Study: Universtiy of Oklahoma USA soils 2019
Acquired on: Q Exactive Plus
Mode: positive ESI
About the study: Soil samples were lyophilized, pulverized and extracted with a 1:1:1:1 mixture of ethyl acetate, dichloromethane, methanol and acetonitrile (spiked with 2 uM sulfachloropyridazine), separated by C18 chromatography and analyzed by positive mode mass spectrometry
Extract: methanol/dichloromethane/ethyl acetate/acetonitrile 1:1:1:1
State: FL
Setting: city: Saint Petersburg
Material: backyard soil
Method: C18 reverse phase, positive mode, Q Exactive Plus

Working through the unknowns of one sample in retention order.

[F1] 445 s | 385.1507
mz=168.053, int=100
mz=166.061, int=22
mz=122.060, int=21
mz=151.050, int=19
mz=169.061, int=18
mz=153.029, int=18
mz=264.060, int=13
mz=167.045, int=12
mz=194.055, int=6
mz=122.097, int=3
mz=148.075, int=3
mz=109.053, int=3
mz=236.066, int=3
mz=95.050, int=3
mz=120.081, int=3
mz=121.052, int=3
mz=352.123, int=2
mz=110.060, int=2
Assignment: Ion formula probably C19H21N4O5+. (p = 0.57).
Peak formulas, by exact mass: 122.060 = C7H8NO+; 151.050 = C7H7N2O2+; 153.029 = C6H5N2O3+; 166.061 = C7H8N3O2+; 167.045 = C7H7N2O3+; 168.053 = C7H8N2O3+•; 169.061 = C7H9N2O3+; 194.055 = C8H8N3O3+ (C11H13NO2 lost)

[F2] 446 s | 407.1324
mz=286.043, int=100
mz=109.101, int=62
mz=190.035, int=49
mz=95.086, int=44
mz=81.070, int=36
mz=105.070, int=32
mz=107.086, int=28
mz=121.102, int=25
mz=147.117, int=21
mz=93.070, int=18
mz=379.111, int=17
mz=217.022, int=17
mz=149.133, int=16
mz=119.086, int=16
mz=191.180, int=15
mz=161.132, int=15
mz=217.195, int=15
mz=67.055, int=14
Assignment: Candidate ion formulas, none certain: C14H24N4O8P+, score 0.65. Top candidate: [M+H]+ of C14H23N4O8P. Assuming C14H24N4O8P+: assigned ions: 286.043 C6H13N3O8P+, 161.132 C12H17+, 149.133 C11H17+, 147.117 C11H15+, 121.102 C9H13+, 119.086 C9H11+, 109.101 C8H13+, 107.086 C8H11+, 105.070 C8H9+, 95.086 C7H11+, 93.070 C7H9+, 81.070 C6H9+, 67.055 C5H7+. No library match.

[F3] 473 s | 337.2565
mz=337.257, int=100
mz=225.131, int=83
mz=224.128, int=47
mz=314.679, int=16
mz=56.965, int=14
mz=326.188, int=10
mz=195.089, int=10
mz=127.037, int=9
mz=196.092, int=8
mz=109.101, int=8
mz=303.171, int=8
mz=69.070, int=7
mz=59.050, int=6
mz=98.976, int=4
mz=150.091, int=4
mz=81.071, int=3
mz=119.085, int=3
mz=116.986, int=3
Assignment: Low-mass fragments fit 109.101 C8H13+, 69.070 C5H9+. Formula: undetermined. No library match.

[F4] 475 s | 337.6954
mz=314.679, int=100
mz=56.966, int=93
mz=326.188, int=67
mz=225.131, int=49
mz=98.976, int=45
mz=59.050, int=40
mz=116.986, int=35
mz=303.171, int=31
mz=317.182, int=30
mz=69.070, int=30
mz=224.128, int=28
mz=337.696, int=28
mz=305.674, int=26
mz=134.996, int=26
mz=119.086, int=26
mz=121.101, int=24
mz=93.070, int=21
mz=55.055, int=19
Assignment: Low-mass fragments fit 121.101 C9H13+, 119.086 C9H11+, 93.070 C7H9+, 69.070 C5H9+, 59.050 C3H7O+. Formula: undetermined. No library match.

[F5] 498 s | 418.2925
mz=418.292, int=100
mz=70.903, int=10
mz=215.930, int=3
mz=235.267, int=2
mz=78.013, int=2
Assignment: Composition C23H41NNaO4+; not identified further. This ion alone may not settle the call.

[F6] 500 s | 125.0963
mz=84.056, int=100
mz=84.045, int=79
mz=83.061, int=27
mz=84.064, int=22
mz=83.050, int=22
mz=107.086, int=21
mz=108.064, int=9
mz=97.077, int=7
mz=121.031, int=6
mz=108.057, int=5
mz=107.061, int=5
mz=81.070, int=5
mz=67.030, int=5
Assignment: Ion formula probably C8H13O+. May be an in-source fragment.

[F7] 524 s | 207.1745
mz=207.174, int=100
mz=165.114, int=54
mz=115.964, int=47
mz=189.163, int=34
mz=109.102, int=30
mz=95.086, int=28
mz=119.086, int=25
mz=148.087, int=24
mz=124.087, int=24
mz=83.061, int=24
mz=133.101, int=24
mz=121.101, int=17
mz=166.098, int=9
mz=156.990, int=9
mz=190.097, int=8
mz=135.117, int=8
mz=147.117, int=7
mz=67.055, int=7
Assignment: Likely formula C14H22O ([M+H]+, ion C14H23O+).

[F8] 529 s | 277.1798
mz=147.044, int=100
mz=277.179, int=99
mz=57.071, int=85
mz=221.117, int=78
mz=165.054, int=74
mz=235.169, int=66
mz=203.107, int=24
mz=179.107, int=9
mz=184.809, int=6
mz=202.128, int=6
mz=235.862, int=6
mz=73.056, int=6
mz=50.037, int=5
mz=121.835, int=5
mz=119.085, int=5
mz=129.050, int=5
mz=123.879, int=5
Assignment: Precursor loses C2H2O to 235.169, C4H8 to 221.117. Candidate ion formulas, none certain: C17H25O3+, score 0.90. Assuming C17H25O3+: main product ions: 235.169 C15H23O2+, 221.117 C13H17O3+, 203.107 C13H15O2+, 179.107 C11H15O2+, 165.054 C9H9O3+, 147.044 C9H7O2+, 119.085 C9H11+, 57.071 C4H9+. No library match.

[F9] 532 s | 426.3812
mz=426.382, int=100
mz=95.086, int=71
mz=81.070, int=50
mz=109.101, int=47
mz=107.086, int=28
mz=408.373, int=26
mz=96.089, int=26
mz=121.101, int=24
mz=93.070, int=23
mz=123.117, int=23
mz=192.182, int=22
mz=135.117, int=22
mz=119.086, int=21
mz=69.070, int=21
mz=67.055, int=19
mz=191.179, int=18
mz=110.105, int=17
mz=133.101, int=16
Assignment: Low-mass fragments fit 135.117 C10H15+, 133.101 C10H13+, 123.117 C9H15+, 121.101 C9H13+, 119.086 C9H11+, 109.101 C8H13+, 107.086 C8H11+, 95.086 C7H11+, 93.070 C7H9+, 81.070 C6H9+, 69.070 C5H9+, 67.055 C5H7+. Formula: undetermined. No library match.

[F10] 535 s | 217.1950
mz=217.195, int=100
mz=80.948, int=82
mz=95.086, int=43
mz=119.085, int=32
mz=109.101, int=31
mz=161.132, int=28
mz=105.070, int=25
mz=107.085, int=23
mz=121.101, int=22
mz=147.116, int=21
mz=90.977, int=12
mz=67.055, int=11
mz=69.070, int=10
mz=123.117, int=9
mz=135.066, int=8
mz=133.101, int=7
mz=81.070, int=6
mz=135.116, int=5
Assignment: Composition C16H25+; not identified further. (p = 1.00).
Peak formulas, by exact mass: 67.055 = C5H7+ (C11H18 lost); 69.070 = C5H9+ (C11H16 lost); 81.070 = C6H9+ (C10H16 lost); 95.086 = C7H11+ (C9H14 lost); 105.070 = C8H9+ (C8H16 lost); 107.085 = C8H11+ (C8H14 lost); 109.101 = C8H13+ (C8H12 lost); 119.085 = C9H11+ (C7H14 lost); 121.101 = C9H13+ (C7H12 lost); 123.117 = C9H15+ (C7H10 lost); 133.101 = C10H13+ (C6H12 lost); 147.116 = C11H15+ (C5H10 lost); 161.132 = C12H17+ (C4H8 lost); 217.195 = precursor

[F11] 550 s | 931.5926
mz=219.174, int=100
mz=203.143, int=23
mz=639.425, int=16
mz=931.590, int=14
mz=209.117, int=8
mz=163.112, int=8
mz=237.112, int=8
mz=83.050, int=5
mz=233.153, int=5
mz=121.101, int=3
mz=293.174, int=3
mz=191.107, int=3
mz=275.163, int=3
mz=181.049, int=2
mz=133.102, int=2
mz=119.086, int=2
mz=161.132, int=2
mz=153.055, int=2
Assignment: Low-mass fragments fit 163.112 C11H15O+, 83.050 C5H7O+. Formula: undetermined. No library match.

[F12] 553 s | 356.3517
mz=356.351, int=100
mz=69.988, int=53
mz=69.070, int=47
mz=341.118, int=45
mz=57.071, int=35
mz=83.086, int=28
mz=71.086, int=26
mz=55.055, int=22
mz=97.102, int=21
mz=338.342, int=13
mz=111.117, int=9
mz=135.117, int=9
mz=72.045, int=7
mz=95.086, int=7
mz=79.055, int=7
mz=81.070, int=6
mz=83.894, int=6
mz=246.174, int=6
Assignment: Ion formula probably C22H46NO2+. (p = 0.70).
Structure candidates for C22H42O2 [M+NH4]+, most likely first: Phytyl acetate, CC(=O)OCC=C(C)CCCC(C)CCCC(C)CCCC(C)C, p=22%; none of these, p=78%
Peak formulas, by exact mass: 55.055 = C4H7+; 57.071 = C4H9+; 69.070 = C5H9+; 71.086 = C5H11+; 72.045 = C3H6NO+; 79.055 = C6H7+; 81.070 = C6H9+; 83.086 = C6H11+; 95.086 = C7H11+; 97.102 = C7H13+; 111.117 = C8H15+; 135.117 = C10H15+; 338.342 = C22H44NO+ (H2O lost); 356.351 = precursor

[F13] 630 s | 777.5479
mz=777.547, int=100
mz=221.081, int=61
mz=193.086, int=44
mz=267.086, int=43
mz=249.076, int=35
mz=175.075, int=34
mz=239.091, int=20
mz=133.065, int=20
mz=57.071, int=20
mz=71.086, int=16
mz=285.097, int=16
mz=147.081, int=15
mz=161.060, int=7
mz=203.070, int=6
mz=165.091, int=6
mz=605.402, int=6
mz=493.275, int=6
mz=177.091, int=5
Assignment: Low-mass fragments fit 71.086 C5H11+, 57.071 C4H9+. Formula: undetermined. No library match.

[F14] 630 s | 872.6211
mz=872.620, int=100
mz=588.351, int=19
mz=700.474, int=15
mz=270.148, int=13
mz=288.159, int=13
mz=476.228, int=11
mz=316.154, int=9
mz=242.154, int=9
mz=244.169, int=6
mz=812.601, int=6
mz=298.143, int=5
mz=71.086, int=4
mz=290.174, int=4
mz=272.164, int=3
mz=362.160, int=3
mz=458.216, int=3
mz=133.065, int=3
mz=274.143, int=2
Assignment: Precursor loses C2H4O2 to 812.601. Low-mass fragments fit 71.086 C5H11+. Formula: undetermined. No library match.

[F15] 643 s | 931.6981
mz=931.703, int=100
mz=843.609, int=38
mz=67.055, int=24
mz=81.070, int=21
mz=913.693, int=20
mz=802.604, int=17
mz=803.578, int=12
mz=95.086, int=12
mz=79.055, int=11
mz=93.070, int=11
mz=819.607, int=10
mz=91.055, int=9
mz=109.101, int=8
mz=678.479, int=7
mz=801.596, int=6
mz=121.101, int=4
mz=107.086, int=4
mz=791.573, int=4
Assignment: Low-mass fragments fit 121.101 C9H13+, 109.101 C8H13+, 107.086 C8H11+, 95.086 C7H11+, 93.070 C7H9+, 91.055 C7H7+, 81.070 C6H9+, 79.055 C6H7+, 67.055 C5H7+. Commonly read as 91.055 (benzyl or tropylium), though other structures fit. Formula: undetermined. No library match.

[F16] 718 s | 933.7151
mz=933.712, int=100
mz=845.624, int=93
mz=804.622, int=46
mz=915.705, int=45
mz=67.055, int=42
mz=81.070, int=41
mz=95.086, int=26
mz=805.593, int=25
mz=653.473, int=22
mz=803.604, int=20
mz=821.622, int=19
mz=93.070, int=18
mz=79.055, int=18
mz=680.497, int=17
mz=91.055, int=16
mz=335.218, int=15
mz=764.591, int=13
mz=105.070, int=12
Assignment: Ion formula probably C57H98NaO8+. (p = 0.65).
Peak formulas, by exact mass: 67.055 = C5H7+; 79.055 = C6H7+; 81.070 = C6H9+; 91.055 = C7H7+; 93.070 = C7H9+; 95.086 = C7H11+; 105.070 = C8H9+; 680.497 = C41H69NaO6+•; 764.591 = C47H81NaO6+•; 804.622 = C50H85NaO6+•; 915.705 = C57H96NaO7+ (H2O lost); 933.712 = precursor
